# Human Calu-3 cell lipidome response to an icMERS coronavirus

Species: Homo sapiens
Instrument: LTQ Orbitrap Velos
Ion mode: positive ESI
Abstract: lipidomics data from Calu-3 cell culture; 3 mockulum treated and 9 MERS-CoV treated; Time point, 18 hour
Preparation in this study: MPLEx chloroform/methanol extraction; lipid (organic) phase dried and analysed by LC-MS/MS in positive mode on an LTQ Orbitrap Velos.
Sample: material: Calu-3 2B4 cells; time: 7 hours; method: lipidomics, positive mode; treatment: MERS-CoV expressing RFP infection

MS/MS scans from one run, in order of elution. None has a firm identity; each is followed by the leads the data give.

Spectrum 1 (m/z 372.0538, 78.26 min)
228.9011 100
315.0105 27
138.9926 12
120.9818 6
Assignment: Reads as inorganic or metal-containing ion. A better scan would help confirm this.

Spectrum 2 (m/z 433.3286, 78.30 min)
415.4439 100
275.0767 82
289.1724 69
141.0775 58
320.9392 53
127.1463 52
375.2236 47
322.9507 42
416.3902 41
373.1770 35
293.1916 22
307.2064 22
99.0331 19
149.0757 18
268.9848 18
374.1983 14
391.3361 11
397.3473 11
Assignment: Tentative composition C27H45O4+. Some main peaks are unassigned, so the spectrum may be mixed.

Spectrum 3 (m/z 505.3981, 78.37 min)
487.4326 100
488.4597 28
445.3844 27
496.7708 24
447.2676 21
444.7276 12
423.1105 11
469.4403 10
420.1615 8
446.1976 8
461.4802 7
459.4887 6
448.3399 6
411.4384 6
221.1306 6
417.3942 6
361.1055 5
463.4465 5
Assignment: Tentative composition C30H53N2O4+. A better scan would help confirm this. Some main peaks are unassigned, so the spectrum may be mixed.

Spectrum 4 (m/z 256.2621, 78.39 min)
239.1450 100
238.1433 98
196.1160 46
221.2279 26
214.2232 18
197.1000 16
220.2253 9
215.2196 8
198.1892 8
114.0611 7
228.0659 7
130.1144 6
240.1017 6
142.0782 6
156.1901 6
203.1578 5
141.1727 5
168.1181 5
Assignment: Tentative composition C16H34NO+. Some main peaks are unassigned, so the spectrum may be mixed.

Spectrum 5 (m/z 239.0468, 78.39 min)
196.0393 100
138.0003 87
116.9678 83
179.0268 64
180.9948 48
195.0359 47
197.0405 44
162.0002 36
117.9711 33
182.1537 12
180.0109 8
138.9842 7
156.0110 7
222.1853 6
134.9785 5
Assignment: Reads as inorganic or metal-containing ion. A better scan would help confirm this.

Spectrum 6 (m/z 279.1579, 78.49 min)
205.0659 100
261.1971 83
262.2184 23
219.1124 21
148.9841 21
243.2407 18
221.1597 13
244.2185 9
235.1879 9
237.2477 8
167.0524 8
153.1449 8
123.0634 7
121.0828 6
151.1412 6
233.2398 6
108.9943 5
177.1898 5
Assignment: Ion formula C16H23O4+; adduct and structure open. A better scan would help confirm this. Some main peaks are unassigned, so the spectrum may be mixed.

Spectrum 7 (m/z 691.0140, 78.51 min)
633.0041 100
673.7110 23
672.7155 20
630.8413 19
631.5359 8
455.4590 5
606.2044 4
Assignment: Reads as inorganic or metal-containing ion. A better scan would help confirm this.

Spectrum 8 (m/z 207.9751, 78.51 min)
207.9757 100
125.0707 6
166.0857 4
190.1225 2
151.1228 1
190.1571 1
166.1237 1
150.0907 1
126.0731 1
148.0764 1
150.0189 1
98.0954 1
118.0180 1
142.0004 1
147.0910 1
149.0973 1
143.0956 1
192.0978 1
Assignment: No annotation.

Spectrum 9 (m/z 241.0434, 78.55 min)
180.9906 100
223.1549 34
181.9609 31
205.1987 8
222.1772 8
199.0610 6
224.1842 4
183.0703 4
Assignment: Reads as inorganic or metal-containing ion. A better scan would help confirm this.

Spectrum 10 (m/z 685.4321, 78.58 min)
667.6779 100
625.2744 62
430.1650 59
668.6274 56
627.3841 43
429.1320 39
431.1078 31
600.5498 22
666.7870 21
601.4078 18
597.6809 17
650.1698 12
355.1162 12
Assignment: Ion formula C42H63NaO4P+; adduct and structure open. Another ion of the same compound would help confirm this.

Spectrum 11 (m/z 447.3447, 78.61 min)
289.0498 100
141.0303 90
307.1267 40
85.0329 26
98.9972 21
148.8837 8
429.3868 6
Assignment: Tentative composition C28H47O4+. A better scan would help confirm this. Some main peaks are unassigned, so the spectrum may be mixed.

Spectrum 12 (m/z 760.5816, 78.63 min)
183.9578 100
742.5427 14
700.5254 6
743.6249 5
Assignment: Ion formula C42H83NO8P+; adduct and structure open. A better scan would help confirm this. Some main peaks are unassigned, so the spectrum may be mixed.

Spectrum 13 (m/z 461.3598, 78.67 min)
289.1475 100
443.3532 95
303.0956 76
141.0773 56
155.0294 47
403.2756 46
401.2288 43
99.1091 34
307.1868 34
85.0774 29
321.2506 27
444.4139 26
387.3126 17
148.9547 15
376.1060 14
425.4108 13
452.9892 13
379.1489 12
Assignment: Tentative composition C29H49O4+. Some main peaks are unassigned, so the spectrum may be mixed.

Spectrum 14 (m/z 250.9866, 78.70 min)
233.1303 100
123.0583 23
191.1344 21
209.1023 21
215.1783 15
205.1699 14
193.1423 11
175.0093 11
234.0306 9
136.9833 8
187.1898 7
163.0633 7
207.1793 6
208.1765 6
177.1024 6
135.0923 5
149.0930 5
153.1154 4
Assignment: Reads as inorganic or metal-containing ion. A better scan would help confirm this.

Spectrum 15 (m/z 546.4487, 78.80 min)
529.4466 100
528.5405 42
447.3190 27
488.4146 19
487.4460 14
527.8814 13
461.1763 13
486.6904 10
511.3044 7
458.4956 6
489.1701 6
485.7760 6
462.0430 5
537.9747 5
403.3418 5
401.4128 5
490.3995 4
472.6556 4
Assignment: Tentative composition C34H60NO4+.
